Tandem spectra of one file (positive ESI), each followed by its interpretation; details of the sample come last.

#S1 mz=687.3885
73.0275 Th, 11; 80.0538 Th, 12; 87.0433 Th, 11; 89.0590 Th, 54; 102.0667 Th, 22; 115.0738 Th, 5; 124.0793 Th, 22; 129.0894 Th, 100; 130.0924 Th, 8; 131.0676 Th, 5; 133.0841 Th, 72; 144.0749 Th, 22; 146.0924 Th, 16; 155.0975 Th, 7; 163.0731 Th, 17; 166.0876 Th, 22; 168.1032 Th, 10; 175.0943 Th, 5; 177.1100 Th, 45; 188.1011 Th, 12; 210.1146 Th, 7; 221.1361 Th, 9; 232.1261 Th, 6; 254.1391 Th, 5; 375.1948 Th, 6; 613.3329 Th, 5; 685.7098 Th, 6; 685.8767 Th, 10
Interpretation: Low-mass fragments fit 89.0590 C4H9O2+, 87.0433 C4H7O2+, 73.0275 C3H5O2+. No confident formula. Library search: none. tR 224 s.

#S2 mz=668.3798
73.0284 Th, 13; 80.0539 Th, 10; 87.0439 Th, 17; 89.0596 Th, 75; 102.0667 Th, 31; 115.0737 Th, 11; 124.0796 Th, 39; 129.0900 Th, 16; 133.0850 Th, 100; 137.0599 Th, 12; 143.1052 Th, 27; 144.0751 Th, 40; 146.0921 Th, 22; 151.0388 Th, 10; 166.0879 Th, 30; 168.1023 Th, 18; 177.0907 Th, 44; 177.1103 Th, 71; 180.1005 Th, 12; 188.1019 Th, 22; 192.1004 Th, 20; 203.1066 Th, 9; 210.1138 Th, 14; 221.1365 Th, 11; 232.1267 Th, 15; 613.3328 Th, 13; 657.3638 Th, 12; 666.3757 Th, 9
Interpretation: Low-mass fragments fit 89.0596 C4H9O2+, 87.0439 C4H7O2+, 73.0284 C3H5O2+. No confident formula. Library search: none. tR 229 s.

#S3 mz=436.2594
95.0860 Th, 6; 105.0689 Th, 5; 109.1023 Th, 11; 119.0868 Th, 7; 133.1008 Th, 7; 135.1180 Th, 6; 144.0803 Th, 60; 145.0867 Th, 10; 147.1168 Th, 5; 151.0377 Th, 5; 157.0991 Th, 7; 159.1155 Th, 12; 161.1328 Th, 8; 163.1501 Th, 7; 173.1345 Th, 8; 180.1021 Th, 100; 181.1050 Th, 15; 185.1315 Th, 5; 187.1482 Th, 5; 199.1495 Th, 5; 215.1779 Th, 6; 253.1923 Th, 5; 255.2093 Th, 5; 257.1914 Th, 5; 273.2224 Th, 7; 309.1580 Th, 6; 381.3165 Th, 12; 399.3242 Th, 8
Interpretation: Low-mass fragments fit 161.1328 C12H17+, 147.1168 C11H15+, 135.1180 C10H15+, 109.1023 C8H13+, 95.0860 C7H11+. No confident formula. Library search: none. tR 233 s.

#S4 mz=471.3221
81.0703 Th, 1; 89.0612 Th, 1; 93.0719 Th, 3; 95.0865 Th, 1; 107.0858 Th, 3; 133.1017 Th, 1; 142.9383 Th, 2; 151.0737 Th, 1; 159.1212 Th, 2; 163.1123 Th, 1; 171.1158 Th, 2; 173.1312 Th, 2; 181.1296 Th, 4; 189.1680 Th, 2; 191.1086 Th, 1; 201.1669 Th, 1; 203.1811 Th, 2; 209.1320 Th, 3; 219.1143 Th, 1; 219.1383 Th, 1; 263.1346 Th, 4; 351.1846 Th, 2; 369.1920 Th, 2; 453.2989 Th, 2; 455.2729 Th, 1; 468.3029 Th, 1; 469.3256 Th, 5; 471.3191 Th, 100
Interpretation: Low-mass fragments fit 133.1017 C10H13+, 107.0858 C8H11+, 95.0865 C7H11+, 89.0612 C4H9O2+, 81.0703 C6H9+. No confident formula. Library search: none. tR 262 s.

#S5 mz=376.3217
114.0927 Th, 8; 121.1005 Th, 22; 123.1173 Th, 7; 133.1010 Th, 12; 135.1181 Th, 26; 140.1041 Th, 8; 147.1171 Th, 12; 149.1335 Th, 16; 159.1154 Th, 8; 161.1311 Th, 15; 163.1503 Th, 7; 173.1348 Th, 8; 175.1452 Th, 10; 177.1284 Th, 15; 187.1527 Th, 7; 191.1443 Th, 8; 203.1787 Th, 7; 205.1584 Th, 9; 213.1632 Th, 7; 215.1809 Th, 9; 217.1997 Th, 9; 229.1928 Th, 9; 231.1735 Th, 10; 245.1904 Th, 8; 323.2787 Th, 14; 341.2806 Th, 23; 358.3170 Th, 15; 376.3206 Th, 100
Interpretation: [M+H]+ of C24H41NO2; a weak lead is CC(CCC(N)=O)C1CCC2C3CCC4CC(O)CCC4(C)C3CCC12C or something close to it. tR 267 s.
Possible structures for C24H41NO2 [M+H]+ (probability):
  CC(CCC(N)=O)C1CCC2C3CCC4CC(O)CCC4(C)C3CCC12C: 0.36
  CC(CCC(N)=O)C1CCC2C3C(O)CC4CCCCC4(C)C3CCC12C: 0.13
  other: 0.51
Peak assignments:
  114.0927: C6H12NO+
  121.1005: C9H13+
  123.1173: C9H15+
  133.1010: C10H13+
  135.1181: C10H15+
  147.1171: C11H15+
  149.1335: C11H17+
  161.1311: C12H17+
  177.1284: C12H17O+
  191.1443: C13H19O+
  203.1787: C15H23+
  205.1584: C14H21O+
  215.1809: C16H23+
  231.1735: C16H23O+
  245.1904: C17H25O+
  376.3206: C24H42NO2+ (precursor)

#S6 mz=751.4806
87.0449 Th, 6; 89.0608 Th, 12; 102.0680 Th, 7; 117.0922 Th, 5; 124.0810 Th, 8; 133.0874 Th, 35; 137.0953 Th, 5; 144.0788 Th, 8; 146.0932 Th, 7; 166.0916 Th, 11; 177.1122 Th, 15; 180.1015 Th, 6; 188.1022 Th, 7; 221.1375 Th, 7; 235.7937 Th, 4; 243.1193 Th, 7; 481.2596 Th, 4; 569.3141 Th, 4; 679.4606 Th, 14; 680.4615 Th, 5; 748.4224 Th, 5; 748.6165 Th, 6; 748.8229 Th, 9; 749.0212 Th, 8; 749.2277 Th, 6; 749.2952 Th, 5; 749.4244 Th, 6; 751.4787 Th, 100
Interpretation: Low-mass fragments fit 117.0922 C6H13O2+, 89.0608 C4H9O2+, 87.0449 C4H7O2+. No confident formula. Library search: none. tR 270 s.

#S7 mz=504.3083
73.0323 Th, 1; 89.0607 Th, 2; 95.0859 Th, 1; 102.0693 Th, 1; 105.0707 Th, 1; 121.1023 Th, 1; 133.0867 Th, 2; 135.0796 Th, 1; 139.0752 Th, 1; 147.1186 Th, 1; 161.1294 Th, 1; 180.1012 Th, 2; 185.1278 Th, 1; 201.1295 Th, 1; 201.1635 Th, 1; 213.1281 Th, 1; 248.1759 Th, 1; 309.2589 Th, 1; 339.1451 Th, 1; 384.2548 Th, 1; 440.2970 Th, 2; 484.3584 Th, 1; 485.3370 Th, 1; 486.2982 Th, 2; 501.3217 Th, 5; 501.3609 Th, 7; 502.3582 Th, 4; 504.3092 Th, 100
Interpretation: Ion formula probably C30H43NNaO4+. This ion alone may not settle the call. tR 278 s.

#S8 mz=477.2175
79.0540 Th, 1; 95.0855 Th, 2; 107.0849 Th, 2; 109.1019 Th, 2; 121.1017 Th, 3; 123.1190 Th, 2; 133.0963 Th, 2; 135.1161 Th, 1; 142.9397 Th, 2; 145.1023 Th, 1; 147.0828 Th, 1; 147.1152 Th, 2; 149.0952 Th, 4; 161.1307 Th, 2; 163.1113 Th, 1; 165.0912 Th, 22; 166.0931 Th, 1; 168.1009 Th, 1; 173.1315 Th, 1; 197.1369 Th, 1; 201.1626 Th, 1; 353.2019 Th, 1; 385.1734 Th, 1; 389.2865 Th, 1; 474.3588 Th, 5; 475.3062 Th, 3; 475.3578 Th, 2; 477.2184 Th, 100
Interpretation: Low-mass fragments fit 145.1023 C11H13+, 133.0963 C5H13N2O2+, 121.1017 C9H13+, 109.1019 C8H13+, 95.0855 C7H11+, 79.0540 C6H7+. No confident formula. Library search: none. tR 283 s.

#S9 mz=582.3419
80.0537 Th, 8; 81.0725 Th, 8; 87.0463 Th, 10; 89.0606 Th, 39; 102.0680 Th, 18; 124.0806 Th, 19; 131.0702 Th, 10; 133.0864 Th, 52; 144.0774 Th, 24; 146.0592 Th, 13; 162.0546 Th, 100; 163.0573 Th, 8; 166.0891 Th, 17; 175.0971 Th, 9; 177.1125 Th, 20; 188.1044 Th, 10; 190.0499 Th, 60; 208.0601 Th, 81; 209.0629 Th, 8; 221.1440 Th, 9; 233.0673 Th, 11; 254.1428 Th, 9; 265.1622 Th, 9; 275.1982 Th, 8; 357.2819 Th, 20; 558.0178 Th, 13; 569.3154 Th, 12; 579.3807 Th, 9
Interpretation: Low-mass fragments fit 89.0606 C4H9O2+. Candidate ion formulas, none certain: C34H48NO7+ 0.22. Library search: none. tR 285 s.

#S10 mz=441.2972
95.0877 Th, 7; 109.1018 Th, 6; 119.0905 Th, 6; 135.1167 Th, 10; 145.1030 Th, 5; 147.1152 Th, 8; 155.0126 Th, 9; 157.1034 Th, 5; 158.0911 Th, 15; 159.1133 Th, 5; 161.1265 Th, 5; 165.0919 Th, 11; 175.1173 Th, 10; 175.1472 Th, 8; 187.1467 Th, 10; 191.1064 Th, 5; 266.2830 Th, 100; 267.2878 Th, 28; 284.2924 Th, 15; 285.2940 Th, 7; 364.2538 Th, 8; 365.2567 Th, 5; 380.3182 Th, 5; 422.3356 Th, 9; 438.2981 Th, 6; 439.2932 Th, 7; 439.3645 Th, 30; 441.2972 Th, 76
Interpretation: Ion formula probably C26H42NaO4+. This ion alone may not settle the call. tR 298 s.

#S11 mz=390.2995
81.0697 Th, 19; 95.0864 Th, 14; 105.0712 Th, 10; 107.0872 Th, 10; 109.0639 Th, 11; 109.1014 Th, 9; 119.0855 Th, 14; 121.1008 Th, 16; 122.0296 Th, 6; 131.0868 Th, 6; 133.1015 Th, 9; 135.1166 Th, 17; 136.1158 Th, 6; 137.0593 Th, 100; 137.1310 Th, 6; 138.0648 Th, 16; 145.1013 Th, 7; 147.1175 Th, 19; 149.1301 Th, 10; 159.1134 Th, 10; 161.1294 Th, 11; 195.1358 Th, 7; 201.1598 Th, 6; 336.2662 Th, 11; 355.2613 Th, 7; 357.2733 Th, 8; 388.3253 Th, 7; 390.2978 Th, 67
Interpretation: Ion formula probably C24H40NO3+. Class: Steroids and steroid derivatives. tR 299 s.
Peak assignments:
  81.0697: C6H9+
  95.0864: C7H11+
  105.0712: C8H9+
  109.0639: C7H9O+
  109.1014: C8H13+
  119.0855: C9H11+
  121.1008: C9H13+
  131.0868: C10H11+
  133.1015: C10H13+
  135.1166: C10H15+
  137.0593: C8H9O2+
  145.1013: C11H13+
  147.1175: C11H15+
  355.2613: C24H35O2+ (H2O + NH3 lost)
  390.2978: C24H40NO3+ (precursor)

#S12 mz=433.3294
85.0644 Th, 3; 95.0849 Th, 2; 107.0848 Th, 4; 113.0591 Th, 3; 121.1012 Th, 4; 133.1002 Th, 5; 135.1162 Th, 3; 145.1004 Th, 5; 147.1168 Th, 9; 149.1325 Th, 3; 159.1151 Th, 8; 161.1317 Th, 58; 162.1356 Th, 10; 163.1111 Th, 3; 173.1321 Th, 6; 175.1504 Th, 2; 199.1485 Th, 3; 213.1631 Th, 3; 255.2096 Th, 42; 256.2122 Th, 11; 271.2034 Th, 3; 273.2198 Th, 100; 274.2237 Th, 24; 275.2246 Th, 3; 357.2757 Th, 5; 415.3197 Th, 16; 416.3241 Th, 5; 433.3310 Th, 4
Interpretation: [M+H]+ of C27H44O4; a weak lead is Barbourgenin, CC1C2C(CC3C4CCC5CC(O)CCC5(C)C4CCC32C)OC12CCC(CO)CO2 or something close to it. tR 314 s.
Peak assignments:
  121.1012: C9H13+
  133.1002: C10H13+
  145.1004: C11H13+
  147.1168: C11H15+
  161.1317: C12H17+
  173.1321: C13H17+
  255.2096: C19H27+
  273.2198: C19H29O+
  415.3197: C27H43O3+ (H2O lost)
  433.3310: C27H45O4+ (precursor)

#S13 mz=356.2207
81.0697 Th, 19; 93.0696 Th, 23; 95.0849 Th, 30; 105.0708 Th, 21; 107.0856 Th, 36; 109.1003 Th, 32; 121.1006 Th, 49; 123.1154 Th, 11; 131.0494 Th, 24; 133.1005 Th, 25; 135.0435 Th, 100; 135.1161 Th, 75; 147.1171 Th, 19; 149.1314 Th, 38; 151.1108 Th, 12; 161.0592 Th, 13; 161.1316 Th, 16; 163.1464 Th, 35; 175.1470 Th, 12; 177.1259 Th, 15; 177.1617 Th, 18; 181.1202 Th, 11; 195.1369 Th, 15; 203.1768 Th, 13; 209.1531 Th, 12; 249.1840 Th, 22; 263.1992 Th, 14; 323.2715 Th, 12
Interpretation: Ion formula probably C22H30NO3+. tR 314 s.
Peak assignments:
  81.0697: C6H9+
  93.0696: C7H9+
  95.0849: C7H11+
  105.0708: C8H9+
  107.0856: C8H11+
  109.1003: C8H13+
  121.1006: C9H13+
  131.0494: C9H7O+
  133.1005: C10H13+
  135.0435: C8H7O2+
  135.1161: C10H15+
  147.1171: C11H15+
  149.1314: C11H17+
  151.1108: C10H15O+
  161.0592: C10H9O2+
  161.1316: C12H17+
  175.1470: C13H19+
  177.1259: C12H17O+
  195.1369: C12H19O2+
  209.1531: C13H21O2+
  249.1840: C16H25O2+
  263.1992: C17H27O2+ (C5H3NO lost)

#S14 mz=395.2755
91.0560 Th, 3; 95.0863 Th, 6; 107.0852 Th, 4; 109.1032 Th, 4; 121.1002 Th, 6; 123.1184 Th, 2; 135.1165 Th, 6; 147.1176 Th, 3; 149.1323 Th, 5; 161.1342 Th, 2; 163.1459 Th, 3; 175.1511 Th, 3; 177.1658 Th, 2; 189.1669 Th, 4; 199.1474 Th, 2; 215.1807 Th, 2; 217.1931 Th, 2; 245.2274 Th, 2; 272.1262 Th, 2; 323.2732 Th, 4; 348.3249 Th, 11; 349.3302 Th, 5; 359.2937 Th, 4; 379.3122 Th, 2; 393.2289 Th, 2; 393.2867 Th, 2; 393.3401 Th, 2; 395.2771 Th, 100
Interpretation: Ion formula probably C23H39O5+. This ion alone may not settle the call. tR 316 s.

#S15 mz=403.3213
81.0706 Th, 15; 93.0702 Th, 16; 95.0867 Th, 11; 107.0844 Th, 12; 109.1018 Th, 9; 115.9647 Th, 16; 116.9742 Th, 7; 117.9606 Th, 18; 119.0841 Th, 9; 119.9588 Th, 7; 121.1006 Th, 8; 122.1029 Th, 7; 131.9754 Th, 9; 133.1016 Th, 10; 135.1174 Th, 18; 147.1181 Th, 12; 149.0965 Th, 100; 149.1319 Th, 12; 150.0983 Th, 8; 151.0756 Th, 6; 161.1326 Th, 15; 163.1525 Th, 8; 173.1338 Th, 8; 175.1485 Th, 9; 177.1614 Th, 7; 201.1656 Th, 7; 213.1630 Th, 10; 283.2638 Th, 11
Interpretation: Ion formula probably C26H43O3+. tR 319 s.
Peak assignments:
  81.0706: C6H9+
  93.0702: C7H9+
  95.0867: C7H11+
  107.0844: C8H11+
  109.1018: C8H13+
  121.1006: C9H13+
  133.1016: C10H13+
  135.1174: C10H15+
  147.1181: C11H15+
  149.0965: C10H13O+
  149.1319: C11H17+
  151.0756: C9H11O2+
  161.1326: C12H17+
  173.1338: C13H17+
  175.1485: C13H19+
  201.1656: C15H21+
  213.1630: C16H21+
  283.2638: C18H35O2+

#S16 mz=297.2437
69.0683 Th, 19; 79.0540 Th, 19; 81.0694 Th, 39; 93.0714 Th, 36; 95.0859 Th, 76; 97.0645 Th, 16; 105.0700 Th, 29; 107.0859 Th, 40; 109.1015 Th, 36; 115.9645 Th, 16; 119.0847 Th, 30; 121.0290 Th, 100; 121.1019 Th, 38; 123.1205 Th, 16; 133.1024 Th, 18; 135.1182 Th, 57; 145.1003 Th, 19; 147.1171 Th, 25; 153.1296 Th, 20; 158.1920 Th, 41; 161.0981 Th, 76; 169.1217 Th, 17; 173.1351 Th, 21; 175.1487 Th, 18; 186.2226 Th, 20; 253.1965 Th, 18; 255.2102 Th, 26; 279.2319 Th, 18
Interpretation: Ion formula C18H33O3+; adduct and structure open. tR 321 s.
Peak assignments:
  79.0540: C6H7+
  81.0694: C6H9+
  95.0859: C7H11+
  97.0645: C6H9O+
  105.0700: C8H9+
  107.0859: C8H11+
  109.1015: C8H13+
  119.0847: C9H11+
  121.1019: C9H13+
  133.1024: C10H13+
  135.1182: C10H15+
  145.1003: C11H13+
  147.1171: C11H15+
  169.1217: C10H17O2+
  279.2319: C18H31O2+ (H2O lost)

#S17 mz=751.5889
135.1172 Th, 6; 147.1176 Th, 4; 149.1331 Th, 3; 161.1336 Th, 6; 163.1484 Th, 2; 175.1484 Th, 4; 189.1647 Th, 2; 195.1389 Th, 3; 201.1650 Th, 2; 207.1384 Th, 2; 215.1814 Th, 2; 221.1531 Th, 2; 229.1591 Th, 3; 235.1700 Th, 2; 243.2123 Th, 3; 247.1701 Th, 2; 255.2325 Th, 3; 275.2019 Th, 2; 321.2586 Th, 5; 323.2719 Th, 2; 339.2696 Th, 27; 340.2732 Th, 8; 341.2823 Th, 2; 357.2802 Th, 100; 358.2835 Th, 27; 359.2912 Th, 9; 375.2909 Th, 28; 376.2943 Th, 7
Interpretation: [M+H]+ of C48H78O6; a weak lead is CC(CCC(=O)O)C1CCC2C3CCC4CC(OC(=O)CCC(C)C5CCC6C7CCC8CC(O)CCC8(C)C7CC(O)C56C)CCC4(C)C3CCC12C or something close to it. tR 324 s.
Possible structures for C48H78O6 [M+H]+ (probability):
  CC(CCC(=O)O)C1CCC2C3CCC4CC(OC(=O)CCC(C)C5CCC6C7CC(O)C8CC(O)CCC8(C)C7CCC56C)CCC4(C)C3CCC12C: 0.12
  CC(CCC(=O)OC1CCC2(C)C(CCC3C2CC(O)C2(C)C(C(C)CCC(=O)O)CCC32)C1)C1CCC2C3CCC4CC(O)CCC4(C)C3CCC12C: 0.09
  CC(CCC(=O)O)C1CCC2C3CCC4CC(OC(=O)CCC(C)C5CCC6C7CCC8CC(O)CCC8(C)C7CC(O)C56C)CCC4(C)C3CCC12C: 0.08
  CC(CCC(=O)OC1CCC2(C)C(C1)CC(O)C1C2CCC2(C)C(C(C)CCC(=O)O)CCC12)C1CCC2C3CCC4CC(O)CCC4(C)C3CCC12C (in silico): 0.06
  CC(CCC(=O)O)C1CCC2C3CCC4CC(OC(=O)CCC(C)C5CCC6C7C(O)CC8CC(O)CCC8(C)C7CCC56C)CCC4(C)C3CCC12C: 0.05
  other: 0.60
Peak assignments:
  135.1172: C10H15+
  147.1176: C11H15+
  161.1336: C12H17+
  321.2586: C24H33+
  339.2696: C24H35O+
  357.2802: C24H37O2+
  375.2909: C24H39O3+

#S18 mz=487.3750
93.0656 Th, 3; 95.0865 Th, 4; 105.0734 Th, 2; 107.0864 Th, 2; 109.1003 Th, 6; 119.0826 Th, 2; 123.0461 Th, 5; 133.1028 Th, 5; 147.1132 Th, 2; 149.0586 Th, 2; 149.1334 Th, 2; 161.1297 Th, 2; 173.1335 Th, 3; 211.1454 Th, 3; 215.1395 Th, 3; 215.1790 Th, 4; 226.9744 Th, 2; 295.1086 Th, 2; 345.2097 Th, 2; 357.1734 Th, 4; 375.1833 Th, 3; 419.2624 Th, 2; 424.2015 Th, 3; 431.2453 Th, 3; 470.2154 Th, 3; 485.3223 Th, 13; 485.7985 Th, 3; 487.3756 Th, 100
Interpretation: Low-mass fragments fit 173.1335 C13H17+, 149.1334 C11H17+, 107.0864 C8H11+, 95.0865 C7H11+. No confident formula. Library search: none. tR 326 s.

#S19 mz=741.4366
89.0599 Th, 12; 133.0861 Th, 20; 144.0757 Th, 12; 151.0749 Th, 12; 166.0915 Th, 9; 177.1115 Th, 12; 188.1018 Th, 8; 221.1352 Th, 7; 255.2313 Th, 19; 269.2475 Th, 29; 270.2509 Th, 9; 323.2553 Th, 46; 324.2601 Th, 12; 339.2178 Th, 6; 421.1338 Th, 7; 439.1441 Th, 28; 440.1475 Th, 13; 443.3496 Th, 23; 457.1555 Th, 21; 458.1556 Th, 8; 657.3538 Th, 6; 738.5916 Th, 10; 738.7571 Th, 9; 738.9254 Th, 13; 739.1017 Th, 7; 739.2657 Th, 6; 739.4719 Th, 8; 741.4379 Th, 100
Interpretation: Low-mass fragments fit 144.0757 C5H10N3O2+, 89.0599 C4H9O2+. No confident formula. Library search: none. tR 329 s.
